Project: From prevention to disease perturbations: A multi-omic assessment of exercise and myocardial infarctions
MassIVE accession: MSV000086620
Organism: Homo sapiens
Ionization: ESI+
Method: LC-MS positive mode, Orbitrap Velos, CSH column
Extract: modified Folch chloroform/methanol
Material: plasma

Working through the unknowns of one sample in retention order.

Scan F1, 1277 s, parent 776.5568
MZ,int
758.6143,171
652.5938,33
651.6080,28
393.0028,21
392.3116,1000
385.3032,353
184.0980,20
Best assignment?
Ion formula probably C45H79NO7P+. A better scan would help confirm this.

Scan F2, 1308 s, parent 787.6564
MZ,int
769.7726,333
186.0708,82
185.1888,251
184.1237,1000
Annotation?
A weak lead: SM 40:2;O2, C45H89N2O6P, [M+H]+. What was isolated is the M+2 isotope of that ion. Estimated probability 0.59.

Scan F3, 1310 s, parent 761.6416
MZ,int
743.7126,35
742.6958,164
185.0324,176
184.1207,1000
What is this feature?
A weak lead: SM 38:1;O2, C43H87N2O6P, [M+H]+. What was isolated is the M+2 isotope of that ion. Estimated probability 0.62.

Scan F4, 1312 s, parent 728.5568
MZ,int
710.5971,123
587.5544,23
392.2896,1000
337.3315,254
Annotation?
Ion formula probably C41H79NO7P+. A better scan would help confirm this.

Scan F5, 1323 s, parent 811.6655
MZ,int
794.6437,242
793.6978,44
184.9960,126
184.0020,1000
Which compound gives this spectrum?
Ion formula probably C47H92N2O6P+. A better scan would help confirm this.

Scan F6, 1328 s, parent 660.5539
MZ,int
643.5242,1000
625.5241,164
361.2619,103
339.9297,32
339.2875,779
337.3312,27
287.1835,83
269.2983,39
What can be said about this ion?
The ion is C41H74NO5+. A better scan would help confirm this.

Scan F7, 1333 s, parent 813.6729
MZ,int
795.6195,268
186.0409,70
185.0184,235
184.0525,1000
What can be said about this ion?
A weak lead: SM 42:3;O2, C47H91N2O6P, [M+H]+. What was isolated is the M+2 isotope of that ion. Estimated probability 0.61.

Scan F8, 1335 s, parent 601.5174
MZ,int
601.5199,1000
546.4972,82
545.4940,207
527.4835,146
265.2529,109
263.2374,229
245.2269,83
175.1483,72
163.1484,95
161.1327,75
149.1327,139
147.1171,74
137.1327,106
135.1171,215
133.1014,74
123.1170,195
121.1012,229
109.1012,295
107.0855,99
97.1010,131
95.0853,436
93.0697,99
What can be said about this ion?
Ion formula probably C39H69O4+. Estimated probability 0.85.
Annotated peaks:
  93.0697: C7H9+
  95.0853: C7H11+
  97.1010: C7H13+
  107.0855: C8H11+
  109.1012: C8H13+
  121.1012: C9H13+
  123.1170: C9H15+
  133.1014: C10H13+
  135.1171: C10H15+
  137.1327: C10H17+
  147.1171: C11H15+
  149.1327: C11H17+
  161.1327: C12H17+
  163.1484: C12H19+
  175.1483: C13H19+
  245.2269: C18H29+
  263.2374: C18H31O+
  265.2529: C18H33O+
  527.4835: C36H63O2+ (loss of C3H6O2)
  545.4940: C36H65O3+ (loss of C3H4O)
  601.5199: C39H69O4+ precursor

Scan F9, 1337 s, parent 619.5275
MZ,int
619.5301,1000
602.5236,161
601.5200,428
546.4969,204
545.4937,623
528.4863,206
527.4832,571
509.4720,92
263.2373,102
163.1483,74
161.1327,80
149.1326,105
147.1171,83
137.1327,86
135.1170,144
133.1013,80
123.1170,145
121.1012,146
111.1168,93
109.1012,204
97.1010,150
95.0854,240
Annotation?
Ion C39H71O5+, likely [M+H]+ of C39H70O5; structure open. Estimated probability 0.84.
Annotated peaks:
  95.0854: C7H11+
  97.1010: C7H13+
  109.1012: C8H13+
  111.1168: C8H15+
  121.1012: C9H13+
  123.1170: C9H15+
  133.1013: C10H13+
  135.1170: C10H15+
  137.1327: C10H17+
  147.1171: C11H15+
  149.1326: C11H17+
  161.1327: C12H17+
  163.1483: C12H19+
  263.2373: C18H31O+
  509.4720: C36H61O+
  527.4832: C36H63O2+ (loss of C3H8O3)
  545.4937: C36H65O3+ (loss of C3H6O2)
  601.5200: C39H69O4+ (loss of H2O)
  619.5301: C39H71O5+ precursor

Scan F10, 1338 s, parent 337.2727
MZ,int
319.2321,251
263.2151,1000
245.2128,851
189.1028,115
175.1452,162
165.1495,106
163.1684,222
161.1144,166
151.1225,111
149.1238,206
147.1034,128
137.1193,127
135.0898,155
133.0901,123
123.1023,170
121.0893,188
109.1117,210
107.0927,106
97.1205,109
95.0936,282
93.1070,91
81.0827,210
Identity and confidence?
The ion is C21H37O3+. A better scan would help confirm this. Much of the strong signal is not assigned to this ion.

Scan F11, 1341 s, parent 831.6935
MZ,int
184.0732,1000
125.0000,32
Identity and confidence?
Ion C47H96N2O7P+, likely [M+H]+ of C47H95N2O7P; structure open. Estimated probability 0.83.
Annotated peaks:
  184.0732: C5H15NO4P+

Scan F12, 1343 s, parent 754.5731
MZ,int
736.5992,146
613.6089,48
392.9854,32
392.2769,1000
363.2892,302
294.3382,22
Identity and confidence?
Ion formula probably C43H81NO7P+. A better scan would help confirm this.

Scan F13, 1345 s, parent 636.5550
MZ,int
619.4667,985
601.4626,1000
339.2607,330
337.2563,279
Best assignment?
The ion is C39H74NO5+. A better scan would help confirm this. Much of the strong signal is not assigned to this ion.

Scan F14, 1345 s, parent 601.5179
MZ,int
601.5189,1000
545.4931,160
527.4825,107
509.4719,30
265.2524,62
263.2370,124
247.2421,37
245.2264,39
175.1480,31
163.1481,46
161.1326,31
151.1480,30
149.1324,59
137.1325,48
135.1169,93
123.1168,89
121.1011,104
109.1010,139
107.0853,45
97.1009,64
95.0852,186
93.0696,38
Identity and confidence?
Ion formula probably C39H69O4+. Estimated probability 0.85.
Annotated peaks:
  93.0696: C7H9+
  95.0852: C7H11+
  97.1009: C7H13+
  107.0853: C8H11+
  109.1010: C8H13+
  121.1011: C9H13+
  123.1168: C9H15+
  135.1169: C10H15+
  137.1325: C10H17+
  149.1324: C11H17+
  151.1480: C11H19+
  161.1326: C12H17+
  163.1481: C12H19+
  175.1480: C13H19+
  245.2264: C18H29+
  247.2421: C18H31+
  263.2370: C18H31O+
  265.2524: C18H33O+
  509.4719: C36H61O+ (loss of C3H8O3)
  527.4825: C36H63O2+ (loss of C3H6O2)
  545.4931: C36H65O3+ (loss of C3H4O)
  601.5189: C39H69O4+ precursor

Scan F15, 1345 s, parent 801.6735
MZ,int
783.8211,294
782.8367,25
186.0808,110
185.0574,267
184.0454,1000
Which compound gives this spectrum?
Ion formula probably C46H92N2O6P+. What was isolated is the M+2 isotope of that ion.

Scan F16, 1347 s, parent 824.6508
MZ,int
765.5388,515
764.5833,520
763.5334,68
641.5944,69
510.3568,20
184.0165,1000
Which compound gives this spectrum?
Ion formula probably C48H91NO7P+. A better scan would help confirm this. Much of the strong signal is not assigned to this ion.

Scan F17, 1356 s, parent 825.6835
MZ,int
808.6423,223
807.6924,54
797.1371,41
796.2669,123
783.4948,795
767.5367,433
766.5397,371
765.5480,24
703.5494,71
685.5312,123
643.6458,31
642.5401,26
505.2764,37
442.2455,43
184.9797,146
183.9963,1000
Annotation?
The ion is C48H94N2O6P+. A better scan would help confirm this.

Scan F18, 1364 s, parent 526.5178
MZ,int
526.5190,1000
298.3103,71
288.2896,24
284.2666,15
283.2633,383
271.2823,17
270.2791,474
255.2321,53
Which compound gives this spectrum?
The ion is C33H68NO3+. A better scan would help confirm this. Estimated probability 0.97.
Annotated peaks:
  255.2321: C16H31O2+
  270.2791: C17H36NO+
  283.2633: C18H35O2+
  288.2896: C17H38NO2+
  298.3103: C19H40NO+
  526.5190: C33H68NO3+ precursor

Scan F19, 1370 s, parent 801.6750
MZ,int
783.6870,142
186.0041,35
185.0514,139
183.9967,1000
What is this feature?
Ion formula probably C46H92N2O6P+. What was isolated is the M+2 isotope of that ion.

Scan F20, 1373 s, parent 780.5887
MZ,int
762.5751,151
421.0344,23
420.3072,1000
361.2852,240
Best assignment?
Ion formula probably C45H83NO7P+. A better scan would help confirm this.

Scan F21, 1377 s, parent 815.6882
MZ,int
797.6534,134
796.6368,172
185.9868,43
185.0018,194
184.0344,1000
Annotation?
Ion formula probably C47H94N2O6P+. What was isolated is the M+2 isotope of that ion.

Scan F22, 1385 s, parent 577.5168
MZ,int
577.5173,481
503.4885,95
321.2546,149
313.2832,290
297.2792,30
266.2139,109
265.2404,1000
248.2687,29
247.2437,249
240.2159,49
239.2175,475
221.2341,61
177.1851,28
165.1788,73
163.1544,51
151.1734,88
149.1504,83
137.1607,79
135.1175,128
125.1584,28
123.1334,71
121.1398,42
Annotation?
Ion formula probably C37H69O4+. A better scan would help confirm this. Much of the strong signal is not assigned to this ion.
